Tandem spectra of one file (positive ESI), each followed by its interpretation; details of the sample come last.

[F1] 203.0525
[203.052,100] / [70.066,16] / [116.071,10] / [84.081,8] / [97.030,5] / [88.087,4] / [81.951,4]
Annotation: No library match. No confident formula. It comes off at 14 s.

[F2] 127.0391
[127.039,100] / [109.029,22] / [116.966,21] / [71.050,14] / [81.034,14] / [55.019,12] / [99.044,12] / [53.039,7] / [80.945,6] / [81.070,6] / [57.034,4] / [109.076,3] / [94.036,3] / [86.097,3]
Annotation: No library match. No confident formula. Precursor loses H2O to 109.029, CO to 99.044, CH2O2 to 81.034, C2H2O3 to 53.039. Low-mass fragments fit 109.029 C6H5O2+, 99.044 C5H7O2+, 81.034 C5H5O+, 53.039 C4H5+. It comes off at 9 s.

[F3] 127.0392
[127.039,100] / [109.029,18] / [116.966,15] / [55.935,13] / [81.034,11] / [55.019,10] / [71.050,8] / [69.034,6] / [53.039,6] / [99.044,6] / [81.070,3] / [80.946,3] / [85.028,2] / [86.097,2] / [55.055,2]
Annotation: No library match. No confident formula. Precursor loses H2O to 109.029, CO to 99.044, CH2O2 to 81.034, C2H2O3 to 53.039. Low-mass fragments fit 109.029 C6H5O2+, 99.044 C5H7O2+, 85.028 C4H5O2+, 81.034 C5H5O+, 71.050 C4H7O+, 69.034 C4H5O+, 55.055 C4H7+. It comes off at 32 s.

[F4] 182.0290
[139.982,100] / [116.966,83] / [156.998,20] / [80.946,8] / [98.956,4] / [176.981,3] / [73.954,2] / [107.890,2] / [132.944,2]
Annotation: Reads as inorganic or metal-containing ion. It comes off at 10 s.

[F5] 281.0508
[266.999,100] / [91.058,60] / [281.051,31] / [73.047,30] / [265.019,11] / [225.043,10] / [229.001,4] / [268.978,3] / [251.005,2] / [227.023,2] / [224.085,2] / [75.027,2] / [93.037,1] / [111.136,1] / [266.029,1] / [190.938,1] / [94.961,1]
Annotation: Reads as siloxane background ion. It comes off at 13 s.

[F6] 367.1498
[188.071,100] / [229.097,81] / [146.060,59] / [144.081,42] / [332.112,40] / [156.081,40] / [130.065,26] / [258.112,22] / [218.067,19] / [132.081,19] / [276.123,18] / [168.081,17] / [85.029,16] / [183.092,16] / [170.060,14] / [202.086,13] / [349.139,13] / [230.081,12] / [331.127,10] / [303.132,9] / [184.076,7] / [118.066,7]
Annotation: Likely 1-beta-D-Glucopyranosyl-L-tryptophan, NC(Cc1cn(C2OC(CO)C(O)C(O)C2O)c2ccccc12)C(=O)O (C17H22N2O7, [M+H]+). Class: Nucleoside and nucleotide analogues. It comes off at 29 s.
Ranked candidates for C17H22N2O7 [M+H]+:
  1-beta-D-Glucopyranosyl-L-tryptophan, NC(Cc1cn(C2OC(CO)C(O)C(O)C2O)c2ccccc12)C(=O)O: 0.70
  Tryptophan 2-C-mannoside, NC(Cc1c(C2OC(CO)C(O)C(O)C2O)[nH]c2ccccc12)C(=O)O: 0.09
  not listed: 0.21
Peaks:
  m/z 85.029 C4H5O2+
  m/z 118.066 C8H8N+
  m/z 130.065 C9H8N+ indolylmethyl (quinolinium)
  m/z 132.081 C9H10N+
  m/z 144.081 C10H10N+
  m/z 146.060 C9H8NO+
  m/z 156.081 C11H10N+
  m/z 168.081 C12H10N+ (C5H13NO7 lost)
  m/z 170.060 C11H8NO+ (C6H15NO6 lost)
  m/z 183.092 C12H11N2+ (C5H12O7 lost)
  m/z 184.076 C12H10NO+ (C5H13NO6 lost)
  m/z 188.071 C11H10NO2+ (C6H13NO5 lost)
  m/z 202.086 C12H12NO2+ (C5H11NO5 lost)
  m/z 218.067 C8H12NO6+ (C9H11NO lost)
  m/z 229.097 C13H13N2O2+ (C4H10O5 lost)
  m/z 230.081 C13H12NO3+ (C4H11NO4 lost)

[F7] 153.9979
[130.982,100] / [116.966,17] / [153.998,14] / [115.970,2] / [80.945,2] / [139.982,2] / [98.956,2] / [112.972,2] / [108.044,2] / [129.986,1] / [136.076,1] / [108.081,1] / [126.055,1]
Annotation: Reads as inorganic or metal-containing ion. It comes off at 35 s.

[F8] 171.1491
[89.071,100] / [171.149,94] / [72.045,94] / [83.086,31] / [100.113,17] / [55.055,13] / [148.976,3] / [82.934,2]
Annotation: C9H19N2O+; most likely C9H18N2O as [M+H]+. No structure assigned. It comes off at 14 s.
Ranked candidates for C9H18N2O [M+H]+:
  3-Cyclohexyl-1,1-dimethylurea, CN(C)C(=O)NC1CCCCC1: 0.28
  not listed: 0.72
Peaks:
  m/z 55.055 C4H7+ (C5H12N2O lost)
  m/z 72.045 C3H6NO+ (C6H13N lost)
  m/z 83.086 C6H11+ (C3H8N2O lost)
  m/z 89.071 C3H9N2O+ (C6H10 lost)
  m/z 100.113 C6H14N+ (C3H5NO lost)
  m/z 171.149 C9H19N2O+ (precursor)

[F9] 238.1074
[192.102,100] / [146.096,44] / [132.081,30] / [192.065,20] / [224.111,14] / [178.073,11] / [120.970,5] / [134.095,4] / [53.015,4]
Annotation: Tentatively 1-carboxyethylphenylalanine, CC(NC(Cc1ccccc1)C(=O)O)C(=O)O or a related isomer (C12H15NO4, [M+H]+). It comes off at 37 s.
Ranked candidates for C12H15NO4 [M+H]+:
  1-carboxyethylphenylalanine, CC(NC(Cc1ccccc1)C(=O)O)C(=O)O: 0.28
  not listed: 0.72
Peaks:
  m/z 132.081 C9H10N+ (C3H6O4 lost)
  m/z 146.096 C10H12N+ (C2H4O4 lost)
  m/z 192.065 C10H10NO3+ (C2H6O lost)
  m/z 192.102 C11H14NO2+ (CH2O2 lost)

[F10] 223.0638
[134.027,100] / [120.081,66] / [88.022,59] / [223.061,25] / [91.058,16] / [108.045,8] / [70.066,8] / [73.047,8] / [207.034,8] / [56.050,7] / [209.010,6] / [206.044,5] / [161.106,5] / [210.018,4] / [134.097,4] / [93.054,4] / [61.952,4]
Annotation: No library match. No confident formula. Low-mass fragments fit 120.081 C8H10N+, 108.045 C6H6NO+. Commonly read as 120.081 (phenylalanine immonium), though other structures fit. It comes off at 25 s.

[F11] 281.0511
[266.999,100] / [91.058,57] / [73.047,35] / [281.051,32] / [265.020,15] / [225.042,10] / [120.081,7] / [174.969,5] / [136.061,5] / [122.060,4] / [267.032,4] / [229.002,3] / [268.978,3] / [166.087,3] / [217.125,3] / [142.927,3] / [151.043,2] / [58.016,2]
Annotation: Reads as siloxane background ion. It comes off at 30 s.

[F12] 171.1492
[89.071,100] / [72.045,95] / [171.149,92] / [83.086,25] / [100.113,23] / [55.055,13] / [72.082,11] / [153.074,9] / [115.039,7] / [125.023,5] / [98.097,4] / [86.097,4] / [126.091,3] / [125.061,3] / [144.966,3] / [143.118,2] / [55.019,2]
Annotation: C9H19N2O+; most likely C9H18N2O as [M+H]+. No structure assigned. It comes off at 25 s.
Ranked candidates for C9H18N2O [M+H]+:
  3-Cyclohexyl-1,1-dimethylurea, CN(C)C(=O)NC1CCCCC1: 0.27
  not listed: 0.73
Peaks:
  m/z 55.055 C4H7+ (C5H12N2O lost)
  m/z 72.045 C3H6NO+ (C6H13N lost)
  m/z 72.082 C4H10N+ (C5H9NO lost)
  m/z 83.086 C6H11+ (C3H8N2O lost)
  m/z 89.071 C3H9N2O+ (C6H10 lost)
  m/z 100.113 C6H14N+ (C3H5NO lost)
  m/z 171.149 C9H19N2O+ (precursor)

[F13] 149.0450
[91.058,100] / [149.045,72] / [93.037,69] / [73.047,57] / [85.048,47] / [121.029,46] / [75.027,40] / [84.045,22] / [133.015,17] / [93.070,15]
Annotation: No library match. No confident formula. Low-mass fragments fit 84.045 C4H6NO+. Commonly read as 84.045 (glutamate or glutamine fragment), though other structures fit. It comes off at 30 s.

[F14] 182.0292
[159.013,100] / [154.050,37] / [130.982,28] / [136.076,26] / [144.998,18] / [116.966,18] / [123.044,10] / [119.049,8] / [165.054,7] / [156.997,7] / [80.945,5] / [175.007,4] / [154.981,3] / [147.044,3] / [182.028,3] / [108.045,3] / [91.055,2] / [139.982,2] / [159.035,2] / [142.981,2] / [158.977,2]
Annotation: Reads as inorganic or metal-containing ion. A better scan would help confirm this. It comes off at 31 s.

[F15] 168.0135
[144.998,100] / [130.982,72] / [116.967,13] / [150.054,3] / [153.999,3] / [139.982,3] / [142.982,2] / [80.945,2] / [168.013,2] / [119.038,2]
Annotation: Reads as inorganic or metal-containing ion. A better scan would help confirm this. It comes off at 38 s.

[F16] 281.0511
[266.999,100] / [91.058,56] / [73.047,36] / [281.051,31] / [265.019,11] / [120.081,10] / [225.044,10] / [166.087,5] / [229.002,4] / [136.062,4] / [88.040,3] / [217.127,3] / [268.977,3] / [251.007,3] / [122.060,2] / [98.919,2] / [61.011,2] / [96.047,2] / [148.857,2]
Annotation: Reads as siloxane background ion. It comes off at 35 s.

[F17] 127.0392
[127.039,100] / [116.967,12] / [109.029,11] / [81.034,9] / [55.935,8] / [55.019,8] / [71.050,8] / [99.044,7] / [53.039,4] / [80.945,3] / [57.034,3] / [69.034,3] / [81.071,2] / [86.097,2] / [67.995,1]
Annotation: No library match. No confident formula. Precursor loses H2O to 109.029, CO to 99.044, CH2O2 to 81.034, C2H2O3 to 53.039. Low-mass fragments fit 109.029 C6H5O2+, 99.044 C5H7O2+, 81.034 C5H5O+, 69.034 C4H5O+, 57.034 C3H5O+. It comes off at 37 s.

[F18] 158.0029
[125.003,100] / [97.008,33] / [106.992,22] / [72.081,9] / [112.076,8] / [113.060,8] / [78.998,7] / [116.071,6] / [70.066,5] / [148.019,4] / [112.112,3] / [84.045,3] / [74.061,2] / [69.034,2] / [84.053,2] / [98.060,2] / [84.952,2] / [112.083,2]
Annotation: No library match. No confident formula. It comes off at 28 s.

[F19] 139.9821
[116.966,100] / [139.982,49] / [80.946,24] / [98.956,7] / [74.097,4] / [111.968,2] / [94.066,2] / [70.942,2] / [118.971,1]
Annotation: Reads as inorganic or metal-containing ion. It comes off at 13 s.

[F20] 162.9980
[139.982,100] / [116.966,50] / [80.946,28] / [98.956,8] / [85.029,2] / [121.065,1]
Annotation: Reads as inorganic or metal-containing ion. It comes off at 14 s.

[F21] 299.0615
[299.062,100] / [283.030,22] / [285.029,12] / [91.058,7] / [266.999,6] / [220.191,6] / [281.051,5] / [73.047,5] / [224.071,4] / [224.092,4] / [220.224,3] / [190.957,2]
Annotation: Reads as metal adduct ion. It comes off at 13 s.

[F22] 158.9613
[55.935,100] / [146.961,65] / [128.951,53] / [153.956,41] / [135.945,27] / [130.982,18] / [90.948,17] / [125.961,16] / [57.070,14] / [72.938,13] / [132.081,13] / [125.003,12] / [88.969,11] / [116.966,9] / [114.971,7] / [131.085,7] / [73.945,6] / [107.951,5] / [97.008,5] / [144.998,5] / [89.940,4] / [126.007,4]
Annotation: Reads as inorganic or metal-containing ion. It comes off at 36 s.

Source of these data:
The study covers: Botrytis cinerea, Bacillus subtilis
Acquired on: Q Exactive HF
Method: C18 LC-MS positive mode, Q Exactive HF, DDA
Dataset: Botrytis-Bacillus - Interaction
Accession: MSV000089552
